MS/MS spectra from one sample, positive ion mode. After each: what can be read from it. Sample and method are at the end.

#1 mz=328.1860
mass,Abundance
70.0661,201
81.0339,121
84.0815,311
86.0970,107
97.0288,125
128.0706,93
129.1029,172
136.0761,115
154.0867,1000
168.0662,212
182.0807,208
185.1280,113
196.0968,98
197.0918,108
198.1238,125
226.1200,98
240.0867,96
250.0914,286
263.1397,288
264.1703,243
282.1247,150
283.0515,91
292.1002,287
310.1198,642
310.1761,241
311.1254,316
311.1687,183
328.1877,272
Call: Ion formula probably C15H26N3O5+. Elutes at 4.4 min.

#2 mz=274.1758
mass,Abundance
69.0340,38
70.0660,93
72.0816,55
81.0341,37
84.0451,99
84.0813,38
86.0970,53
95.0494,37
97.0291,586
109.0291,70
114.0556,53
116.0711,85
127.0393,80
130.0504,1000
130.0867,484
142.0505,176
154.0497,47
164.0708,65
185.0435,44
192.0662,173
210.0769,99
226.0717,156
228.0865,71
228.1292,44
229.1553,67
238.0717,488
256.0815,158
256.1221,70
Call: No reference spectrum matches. Formula: undetermined. Fragments with one fitting formula: 142.0505 C6H8NO3+, 130.0867 C6H12NO2+, 130.0504 C5H8NO3+, 127.0393 C6H7O3+, 116.0711 C5H10NO2+, 114.0556 C5H8NO2+, 97.0291 C5H5O2+, 86.0970 C5H12N+, 84.0451 C4H6NO+, 72.0816 C4H10N+, 70.0660 C4H8N+. Elutes at 4.4 min.

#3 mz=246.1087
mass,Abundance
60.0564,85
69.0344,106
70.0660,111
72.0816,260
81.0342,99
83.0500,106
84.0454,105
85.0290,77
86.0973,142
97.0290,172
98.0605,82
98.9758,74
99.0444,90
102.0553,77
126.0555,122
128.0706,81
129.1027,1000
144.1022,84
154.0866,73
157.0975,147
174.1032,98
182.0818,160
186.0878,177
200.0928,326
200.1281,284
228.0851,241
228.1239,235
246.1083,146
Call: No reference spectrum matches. Ranked ion formulas (unconfirmed): C9H16N3O5+ (78% of fragment height). Losses from the precursor: C2H4O2 to 186.0878. Fragments with one fitting formula: 157.0975 C7H13N2O2+, 154.0866 C8H12NO2+, 144.1022 C7H14NO2+, 129.1027 C6H13N2O+, 126.0555 C6H8NO2+, 102.0553 C4H8NO2+, 99.0444 C5H7O2+, 98.0605 C5H8NO+, 97.0290 C5H5O2+, 86.0973 C5H12N+, 85.0290 C4H5O2+, 84.0454 C4H6NO+, 83.0500 C5H7O+, 81.0342 C5H5O+, 72.0816 C4H10N+, 70.0660 C4H8N+, 69.0344 C4H5O+. Elutes at 4.4 min.

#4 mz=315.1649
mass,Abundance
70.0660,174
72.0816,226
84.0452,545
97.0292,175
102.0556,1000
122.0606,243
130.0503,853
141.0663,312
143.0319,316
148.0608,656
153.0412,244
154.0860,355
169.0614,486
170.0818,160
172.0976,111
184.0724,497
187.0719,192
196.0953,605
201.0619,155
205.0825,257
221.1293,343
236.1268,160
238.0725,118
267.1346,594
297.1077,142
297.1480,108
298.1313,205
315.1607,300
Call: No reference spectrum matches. Formula: undetermined. Fragments with one fitting formula: 172.0976 C8H14NO3+, 141.0663 C6H9N2O2+, 130.0503 C5H8NO3+, 122.0606 C7H8NO+, 102.0556 C4H8NO2+, 97.0292 C5H5O2+, 84.0452 C4H6NO+, 72.0816 C4H10N+, 70.0660 C4H8N+. Possible markers: 84.0452 (glutamate or glutamine fragment), 70.0660 (proline immonium). Elutes at 4.4 min.

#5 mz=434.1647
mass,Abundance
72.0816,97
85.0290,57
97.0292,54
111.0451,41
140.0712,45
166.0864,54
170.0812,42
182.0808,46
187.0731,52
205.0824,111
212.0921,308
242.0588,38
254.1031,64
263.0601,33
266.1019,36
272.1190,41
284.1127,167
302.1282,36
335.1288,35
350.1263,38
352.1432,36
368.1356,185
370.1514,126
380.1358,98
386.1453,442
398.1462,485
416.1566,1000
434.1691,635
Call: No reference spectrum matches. Formula: undetermined. Losses from the precursor: H2O to 416.1566, 2 H2O to 398.1462, CH2O2 + H2O to 370.1514. Fragments with one fitting formula: 97.0292 C5H5O2+, 85.0290 C4H5O2+, 72.0816 C4H10N+. Elutes at 4.4 min.

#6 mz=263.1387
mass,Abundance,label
70.0659,49,C4H8N+
72.0816,191,C4H10N+
81.0343,92,C5H5O+
84.0449,39,C4H6NO+
85.0288,43,C4H5O2+
86.0970,36,C5H12N+
87.0446,35,C4H7O2+
88.0398,29,C3H6NO2+
97.0290,65,C5H5O2+
115.0390,32,C5H7O3+
117.0551,63,C5H9O3+
121.0650,32,C8H9O+
130.0502,64,C5H8NO3+
132.1025,39,C6H14NO2+
140.1074,137,C8H14NO+
144.1022,38,C7H14NO2+
146.0812,38,C6H12NO3+
148.0756,28,C9H10NO+
164.0922,27,
168.1019,27,C9H14NO2+ (loss of C5H5NO)
172.9897,42,
187.0283,39,
195.1126,32,
200.1289,83,
218.1394,211,
245.1273,38,
246.1333,37,
263.1393,1000,precursor
Call: Ion formula C14H19N2O3+; adduct and structure open. Another ion of the same compound would help confirm this. Estimated probability 0.91. Elutes at 4.4 min.

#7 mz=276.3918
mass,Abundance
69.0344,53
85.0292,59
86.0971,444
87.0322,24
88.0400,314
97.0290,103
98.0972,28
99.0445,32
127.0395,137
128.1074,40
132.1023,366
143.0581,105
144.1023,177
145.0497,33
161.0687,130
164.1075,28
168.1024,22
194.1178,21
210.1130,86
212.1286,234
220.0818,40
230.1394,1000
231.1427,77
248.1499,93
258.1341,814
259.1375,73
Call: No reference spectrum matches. Formula: undetermined. Elutes at 4.4 min.

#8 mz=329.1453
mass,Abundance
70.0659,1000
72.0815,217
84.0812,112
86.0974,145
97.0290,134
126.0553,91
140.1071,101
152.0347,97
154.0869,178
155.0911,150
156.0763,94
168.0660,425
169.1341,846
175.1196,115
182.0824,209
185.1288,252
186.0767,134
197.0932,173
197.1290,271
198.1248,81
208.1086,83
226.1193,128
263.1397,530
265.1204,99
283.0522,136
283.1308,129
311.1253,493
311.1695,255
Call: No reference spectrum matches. Formula: undetermined. Fragments with one fitting formula: 169.1341 C9H17N2O+, 168.0660 C8H10NO3+, 154.0869 C8H12NO2+, 126.0553 C6H8NO2+, 97.0290 C5H5O2+, 86.0974 C5H12N+, 84.0812 C5H10N+, 72.0815 C4H10N+, 70.0659 C4H8N+. Possible markers: 70.0659 (proline immonium). Elutes at 4.4 min.

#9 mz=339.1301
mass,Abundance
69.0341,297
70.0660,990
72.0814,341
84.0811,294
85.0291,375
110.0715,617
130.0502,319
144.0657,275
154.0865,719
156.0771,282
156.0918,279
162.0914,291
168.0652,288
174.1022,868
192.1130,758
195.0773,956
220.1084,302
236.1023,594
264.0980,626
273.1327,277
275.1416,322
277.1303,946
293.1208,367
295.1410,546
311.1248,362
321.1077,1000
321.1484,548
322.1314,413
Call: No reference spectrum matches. Formula: undetermined. Losses from the precursor: CO2 to 295.1410. Fragments with one fitting formula: 156.0771 C6H10N3O2+, 154.0865 C8H12NO2+, 144.0657 C6H10NO3+, 130.0502 C5H8NO3+, 110.0715 C5H8N3+, 85.0291 C4H5O2+, 84.0811 C5H10N+, 72.0814 C4H10N+, 70.0660 C4H8N+, 69.0341 C4H5O+. Possible markers: 110.0715 (histidine immonium), 84.0811 (lysine or pipecolate immonium), 70.0660 (proline immonium). Elutes at 4.4 min.

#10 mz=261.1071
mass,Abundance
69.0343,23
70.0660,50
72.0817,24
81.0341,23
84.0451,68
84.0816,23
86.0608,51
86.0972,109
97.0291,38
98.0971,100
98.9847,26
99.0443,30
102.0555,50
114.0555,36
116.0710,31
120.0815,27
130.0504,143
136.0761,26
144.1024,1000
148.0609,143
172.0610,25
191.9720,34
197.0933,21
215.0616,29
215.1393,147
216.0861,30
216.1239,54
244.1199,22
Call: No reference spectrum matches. Ranked ion formulas (unconfirmed): C10H17N2O6+ (79% of fragment height). Fragments with one fitting formula: 144.1024 C7H14NO2+, 130.0504 C5H8NO3+, 102.0555 C4H8NO2+, 98.0971 C6H12N+, 86.0972 C5H12N+, 86.0608 C4H8NO+, 84.0451 C4H6NO+. Elutes at 4.4 min.

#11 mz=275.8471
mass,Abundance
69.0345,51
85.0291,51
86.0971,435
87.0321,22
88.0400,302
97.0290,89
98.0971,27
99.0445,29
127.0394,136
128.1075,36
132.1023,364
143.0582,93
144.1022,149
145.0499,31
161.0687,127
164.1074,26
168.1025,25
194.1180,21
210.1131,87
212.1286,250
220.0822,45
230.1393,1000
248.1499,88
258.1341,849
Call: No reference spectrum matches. Formula: undetermined. Elutes at 4.4 min.

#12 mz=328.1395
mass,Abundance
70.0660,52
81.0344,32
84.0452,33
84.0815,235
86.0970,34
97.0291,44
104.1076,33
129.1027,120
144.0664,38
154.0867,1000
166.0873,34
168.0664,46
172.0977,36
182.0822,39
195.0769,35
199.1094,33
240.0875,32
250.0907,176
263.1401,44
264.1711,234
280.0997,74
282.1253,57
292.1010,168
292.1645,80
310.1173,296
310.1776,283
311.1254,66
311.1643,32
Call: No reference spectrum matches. Ranked ion formulas (unconfirmed): C15H22NO7+ (39% of fragment height). Fragments with one fitting formula: 154.0867 C8H12NO2+, 129.1027 C6H13N2O+, 84.0815 C5H10N+, 70.0660 C4H8N+. Possible markers: 84.0815 (lysine or pipecolate immonium). Elutes at 4.4 min.

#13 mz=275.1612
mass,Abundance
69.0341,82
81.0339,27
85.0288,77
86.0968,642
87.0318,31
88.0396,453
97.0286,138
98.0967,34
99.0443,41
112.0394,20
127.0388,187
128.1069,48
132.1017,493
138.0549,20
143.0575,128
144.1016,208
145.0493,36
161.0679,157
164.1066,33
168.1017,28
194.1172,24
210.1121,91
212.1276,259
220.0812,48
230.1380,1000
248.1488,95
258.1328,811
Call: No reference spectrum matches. Formula: undetermined. Fragments with one fitting formula: 97.0286 C5H5O2+, 88.0396 C3H6NO2+, 86.0968 C5H12N+, 85.0288 C4H5O2+, 69.0341 C4H5O+. Possible markers: 86.0968 (leucine or isoleucine immonium). Elutes at 4.4 min.

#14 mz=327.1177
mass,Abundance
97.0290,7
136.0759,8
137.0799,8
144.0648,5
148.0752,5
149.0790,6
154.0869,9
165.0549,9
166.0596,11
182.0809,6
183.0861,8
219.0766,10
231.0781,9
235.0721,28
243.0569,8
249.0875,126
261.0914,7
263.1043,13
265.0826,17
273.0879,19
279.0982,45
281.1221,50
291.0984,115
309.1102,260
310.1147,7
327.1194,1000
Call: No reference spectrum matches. Ranked ion formulas (unconfirmed): C14H19N2O7+ (79% of fragment height). The first would be C14H18N2O7 as [M+H]+. If C14H19N2O7+: peaks explained: 309.1102 C14H17N2O6+, 291.0984 C14H15N2O5+, 279.0982 C13H15N2O5+, 273.0879 C14H13N2O4+, 265.0826 C12H13N2O5+, 263.1043 C13H15N2O4+, 249.0875 C12H13N2O4+, 235.0721 C11H11N2O4+. Losses from the precursor: 2 H2O to 291.0984. Elutes at 4.4 min.

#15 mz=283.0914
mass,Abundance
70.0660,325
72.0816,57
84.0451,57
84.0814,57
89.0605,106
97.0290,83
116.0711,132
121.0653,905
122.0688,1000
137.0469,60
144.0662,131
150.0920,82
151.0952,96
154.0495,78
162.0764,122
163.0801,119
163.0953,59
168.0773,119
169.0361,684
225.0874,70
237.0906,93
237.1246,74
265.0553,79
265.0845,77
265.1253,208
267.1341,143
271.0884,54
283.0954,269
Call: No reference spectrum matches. Formula: undetermined. Fragments with one fitting formula: 150.0920 C9H12NO+, 144.0662 C6H10NO3+, 121.0653 C8H9O+, 116.0711 C5H10NO2+, 97.0290 C5H5O2+, 89.0605 C4H9O2+, 84.0814 C5H10N+, 84.0451 C4H6NO+, 72.0816 C4H10N+, 70.0660 C4H8N+. Possible markers: 70.0660 (proline immonium). Elutes at 4.4 min.

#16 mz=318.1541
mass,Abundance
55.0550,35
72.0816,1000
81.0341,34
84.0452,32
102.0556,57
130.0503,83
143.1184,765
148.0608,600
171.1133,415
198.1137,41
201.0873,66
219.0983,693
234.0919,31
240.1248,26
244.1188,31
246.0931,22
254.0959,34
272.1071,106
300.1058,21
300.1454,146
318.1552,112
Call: Ion formula probably C14H24NO7+. Another ion of the same compound would help confirm this. Much of the strong signal is not assigned to this ion. Elutes at 4.4 min.

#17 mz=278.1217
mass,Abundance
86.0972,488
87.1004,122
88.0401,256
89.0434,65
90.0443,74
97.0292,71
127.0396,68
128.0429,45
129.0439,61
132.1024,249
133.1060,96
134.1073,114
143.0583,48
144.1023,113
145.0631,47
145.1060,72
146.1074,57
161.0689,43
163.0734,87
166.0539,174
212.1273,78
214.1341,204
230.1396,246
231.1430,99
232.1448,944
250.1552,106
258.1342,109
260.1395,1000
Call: Ion formula probably C11H20NO7+. Much of the strong signal is not assigned to this ion. Elutes at 4.4 min.

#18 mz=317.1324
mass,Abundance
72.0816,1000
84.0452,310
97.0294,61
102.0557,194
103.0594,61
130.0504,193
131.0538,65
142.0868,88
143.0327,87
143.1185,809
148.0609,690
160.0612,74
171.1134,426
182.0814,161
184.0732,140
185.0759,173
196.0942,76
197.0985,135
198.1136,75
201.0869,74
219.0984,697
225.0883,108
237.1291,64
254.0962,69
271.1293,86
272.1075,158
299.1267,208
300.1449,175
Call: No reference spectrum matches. Formula: undetermined. Fragments with one fitting formula: 171.1134 C8H15N2O2+, 160.0612 C6H10NO4+, 143.1185 C7H15N2O+, 142.0868 C7H12NO2+, 130.0504 C5H8NO3+, 102.0557 C4H8NO2+, 97.0294 C5H5O2+, 84.0452 C4H6NO+, 72.0816 C4H10N+. Possible markers: 84.0452 (glutamate or glutamine fragment). Elutes at 4.5 min.

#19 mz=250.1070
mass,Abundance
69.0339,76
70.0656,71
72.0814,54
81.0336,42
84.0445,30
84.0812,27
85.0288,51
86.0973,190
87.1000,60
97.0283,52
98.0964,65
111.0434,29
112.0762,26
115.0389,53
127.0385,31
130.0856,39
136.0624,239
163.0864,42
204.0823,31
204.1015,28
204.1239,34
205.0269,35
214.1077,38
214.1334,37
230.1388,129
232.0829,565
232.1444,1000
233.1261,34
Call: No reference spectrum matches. Formula: undetermined. Fragments with one fitting formula: 136.0624 C5H6N5+, 115.0389 C5H7O3+, 98.0964 C6H12N+, 86.0973 C5H12N+, 85.0288 C4H5O2+, 72.0814 C4H10N+, 70.0656 C4H8N+, 69.0339 C4H5O+. Possible markers: 136.0624 (protonated adenine), 86.0973 (leucine or isoleucine immonium). Elutes at 4.5 min.

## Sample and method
Source given for the study: cereal vinegar sediment (food)
Acquired on: Q Exactive HF-X
Sample metadata: extract: 80% methanol; material: cereal vinegar sediment; method: positive mode, HSS T3, Q Exactive HF-X
Study: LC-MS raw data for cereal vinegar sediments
